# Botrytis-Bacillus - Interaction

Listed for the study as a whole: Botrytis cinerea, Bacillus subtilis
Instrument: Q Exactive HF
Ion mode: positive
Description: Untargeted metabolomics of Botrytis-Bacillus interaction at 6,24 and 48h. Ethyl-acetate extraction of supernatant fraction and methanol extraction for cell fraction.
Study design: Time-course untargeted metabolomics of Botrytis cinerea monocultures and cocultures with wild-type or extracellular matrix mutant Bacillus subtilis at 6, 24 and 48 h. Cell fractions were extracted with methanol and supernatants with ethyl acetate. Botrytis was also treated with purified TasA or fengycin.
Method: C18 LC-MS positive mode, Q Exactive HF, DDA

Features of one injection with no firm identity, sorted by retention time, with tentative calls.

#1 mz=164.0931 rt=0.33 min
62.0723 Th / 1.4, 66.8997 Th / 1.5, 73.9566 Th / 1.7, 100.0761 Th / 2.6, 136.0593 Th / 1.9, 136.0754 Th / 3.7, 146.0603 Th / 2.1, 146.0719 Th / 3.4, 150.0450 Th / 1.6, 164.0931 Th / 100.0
Ion C7H10N5+, likely [M+H]+ of C7H9N5; structure open.

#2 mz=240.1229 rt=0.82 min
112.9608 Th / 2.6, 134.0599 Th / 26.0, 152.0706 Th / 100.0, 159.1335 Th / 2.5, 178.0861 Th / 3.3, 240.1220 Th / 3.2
Ion C12H18NO4+, likely [M+H]+ of C12H17NO4; structure open. Confidence 0.79.
Annotated peaks: m/z 134.0599 C8H8NO+ | m/z 152.0706 C8H10NO2+ (C4H8O2 lost) | m/z 240.1220 precursor

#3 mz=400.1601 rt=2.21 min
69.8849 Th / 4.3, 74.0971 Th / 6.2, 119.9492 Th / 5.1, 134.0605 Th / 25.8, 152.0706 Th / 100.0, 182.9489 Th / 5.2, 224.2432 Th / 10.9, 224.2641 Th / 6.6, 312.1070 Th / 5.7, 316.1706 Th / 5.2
Best ion formula, uncertain: C18H26NO9+. Confidence 0.82.
Annotated peaks: m/z 74.0971 C4H12N+ | m/z 134.0605 C8H8NO+ | m/z 152.0706 C8H10NO2+
Candidates for C18H25NO9 [M+H]+, with the chance of each: CC(=O)Nc1ccc(OC(=O)OCCOC2OC(CO)C(C)C(O)C2O)cc1 4% | CCC1OC(OCCOC(=O)Oc2ccc(NC(C)=O)cc2)C(O)C(O)C1O 4% | CCc1ccc(C(=O)OC(C)C(C)OC2OC(C(=O)O)C(O)C(O)C2O)nc1 (in silico) 3% | other 89%

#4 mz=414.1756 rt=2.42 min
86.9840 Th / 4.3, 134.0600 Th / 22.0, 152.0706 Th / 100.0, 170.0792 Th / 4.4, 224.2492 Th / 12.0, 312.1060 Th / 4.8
Best ion formula, uncertain: C19H28NO9+. Confidence 0.85.
Annotated peaks: m/z 134.0600 C8H8NO+ | m/z 152.0706 C8H10NO2+

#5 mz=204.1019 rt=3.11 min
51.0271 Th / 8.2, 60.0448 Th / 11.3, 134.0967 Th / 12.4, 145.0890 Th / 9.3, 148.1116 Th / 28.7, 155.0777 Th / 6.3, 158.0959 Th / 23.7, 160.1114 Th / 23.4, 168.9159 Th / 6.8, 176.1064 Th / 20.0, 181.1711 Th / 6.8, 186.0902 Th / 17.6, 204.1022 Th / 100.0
The ion is C12H14NO2+. A better scan would help confirm this. Confidence 0.98.
Annotated peaks: m/z 60.0448 C2H6NO+ | m/z 134.0967 C9H12N+ (C3H2O2 lost) | m/z 145.0890 C10H11N+• | m/z 148.1116 C10H14N+ (C2O2 lost) | m/z 158.0959 C11H12N+ (CH2O2 lost) | m/z 176.1064 C11H14NO+ (CO lost) | m/z 204.1022 precursor

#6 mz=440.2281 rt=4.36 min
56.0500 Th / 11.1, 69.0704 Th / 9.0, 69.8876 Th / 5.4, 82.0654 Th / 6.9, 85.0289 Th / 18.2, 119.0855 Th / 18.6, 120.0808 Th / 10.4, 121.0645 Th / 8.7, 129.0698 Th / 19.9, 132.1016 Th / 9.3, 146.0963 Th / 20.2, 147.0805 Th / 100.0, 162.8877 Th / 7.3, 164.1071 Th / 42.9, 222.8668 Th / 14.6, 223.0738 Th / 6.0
Best ion formula, uncertain: C22H34NO8+. Confidence 0.67.
Annotated peaks: m/z 56.0500 C3H6N+ | m/z 69.0704 C5H9+ | m/z 82.0654 C5H8N+ | m/z 85.0289 C4H5O2+ | m/z 119.0855 C9H11+ | m/z 120.0808 C8H10N+ | m/z 121.0645 C8H9O+ | m/z 129.0698 C10H9+ | m/z 132.1016 C6H14NO2+ | m/z 146.0963 C10H12N+ | m/z 147.0805 C10H11O+ | m/z 164.1071 C10H14NO+

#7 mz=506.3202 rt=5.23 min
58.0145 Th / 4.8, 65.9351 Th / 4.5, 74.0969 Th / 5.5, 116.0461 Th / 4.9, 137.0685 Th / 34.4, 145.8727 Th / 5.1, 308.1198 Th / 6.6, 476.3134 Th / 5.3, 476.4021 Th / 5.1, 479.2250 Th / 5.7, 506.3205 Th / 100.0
Best ion formula, uncertain: C25H45N3NaO6+. This ion alone may not settle the call. Confidence 0.77.
Annotated peaks: m/z 74.0969 C4H12N+ | m/z 116.0461 C3H6N3O2+ | m/z 137.0685 C5H10N2NaO+ | m/z 506.3205 precursor
